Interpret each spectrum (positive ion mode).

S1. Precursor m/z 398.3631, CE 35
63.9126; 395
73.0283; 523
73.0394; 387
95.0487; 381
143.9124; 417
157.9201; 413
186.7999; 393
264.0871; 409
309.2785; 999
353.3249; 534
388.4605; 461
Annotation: Best ion formula, uncertain: C24H48NO3+. Much of the strong signal is not assigned to this ion. RT 155 s.

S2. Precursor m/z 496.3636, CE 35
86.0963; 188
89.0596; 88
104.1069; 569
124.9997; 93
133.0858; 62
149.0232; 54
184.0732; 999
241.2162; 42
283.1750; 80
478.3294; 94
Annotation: Small ions: 133.0858 C6H13O3+, 104.1069 C5H14NO+, 89.0596 C4H9O2+, 86.0963 C5H12N+. No formula scored well. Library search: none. The spectrum may be mixed. RT 155 s.

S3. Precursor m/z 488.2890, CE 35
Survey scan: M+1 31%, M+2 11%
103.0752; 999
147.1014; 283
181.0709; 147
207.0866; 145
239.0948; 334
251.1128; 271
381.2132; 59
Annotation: Small ions: 147.1014 C7H15O3+, 103.0752 C5H11O2+. No formula scored well. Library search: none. RT 155 s.

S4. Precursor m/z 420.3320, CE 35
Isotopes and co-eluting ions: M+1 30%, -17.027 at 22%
171.1379; 999 "C10H19O2+ (*CCOC(=O)C(CC)CCCC)"
Annotation: Likely Triethylene glycol bis(2-ethylhexanoate), CCCCC(CC)C(=O)OCCOCCOCCOC(=O)C(CC)CCCC (C22H42O6, [M+NH4]+). A better scan would help confirm this. Confidence 0.72. RT 155 s.
Chance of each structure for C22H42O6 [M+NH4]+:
Triethylene glycol bis(2-ethylhexanoate), CCCCC(CC)C(=O)OCCOCCOCCOC(=O)C(CC)CCCC (72%)
other (28%)

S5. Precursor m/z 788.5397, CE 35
86.0963; 60 "C5H12N+"
89.0595; 93
124.9996; 72 "C2H6O4P+"
133.0856; 93
184.0731; 999 "C5H15NO4P+"
227.2004; 279 "C14H27O2+"
328.7331; 41
770.5319; 41 "C42H77NO9P+ loss of H2O"
771.5825; 43
788.5410; 280 "C42H79NO10P+ (precursor)"
Annotation: Likely the lipid PS 36:2 (C42H78NO10P, [M+H]+). A better scan would help confirm this. Confidence 0.78. The spectrum may be mixed. RT 156 s.

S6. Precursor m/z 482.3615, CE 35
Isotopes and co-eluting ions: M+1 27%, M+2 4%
86.0964; 154 "C5H12N+"
89.0596; 73
104.1069; 999 "C5H14NO+"
124.9997; 124 "C2H6O4P+"
133.0858; 52
184.0733; 281 "C5H15NO4P+"
283.1751; 63
465.3792; 42
482.3609; 705 "C24H53NO6P+ (precursor)"
Annotation: A weak lead: LPC O-16:0, C24H52NO6P, [M+H]+. Confidence 0.52. RT 157 s.

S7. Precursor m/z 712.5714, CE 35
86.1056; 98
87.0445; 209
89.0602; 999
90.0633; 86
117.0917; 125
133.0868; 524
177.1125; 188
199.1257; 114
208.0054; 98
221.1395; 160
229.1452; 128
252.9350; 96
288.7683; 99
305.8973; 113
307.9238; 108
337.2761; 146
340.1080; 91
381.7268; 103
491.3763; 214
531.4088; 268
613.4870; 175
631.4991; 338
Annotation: Small ions: 89.0602 C4H9O2+, 87.0445 C4H7O2+. No formula scored well. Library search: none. The spectrum may be mixed. RT 157 s.

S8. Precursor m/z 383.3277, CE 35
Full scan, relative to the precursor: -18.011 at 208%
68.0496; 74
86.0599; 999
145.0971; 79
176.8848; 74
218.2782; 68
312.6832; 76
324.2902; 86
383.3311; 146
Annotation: Small ions: 145.0971 C6H13N2O2+, 86.0599 C4H8NO+, 68.0496 C4H6N+. Formula candidates: C22H43N2O3+ (70% of fragment height). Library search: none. RT 158 s.

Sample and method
Species: Homo sapiens
MS platform: Obitrap ID-X Tribrid
Study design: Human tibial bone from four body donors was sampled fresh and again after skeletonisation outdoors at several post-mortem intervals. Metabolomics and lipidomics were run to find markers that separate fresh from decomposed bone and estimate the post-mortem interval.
Clinical group: deceased body donor
Decomposition stage: Fresh
Material: tibial bone
Method: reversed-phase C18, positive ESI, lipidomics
Time: 2-10 days (fresh, pre-placement)
Project: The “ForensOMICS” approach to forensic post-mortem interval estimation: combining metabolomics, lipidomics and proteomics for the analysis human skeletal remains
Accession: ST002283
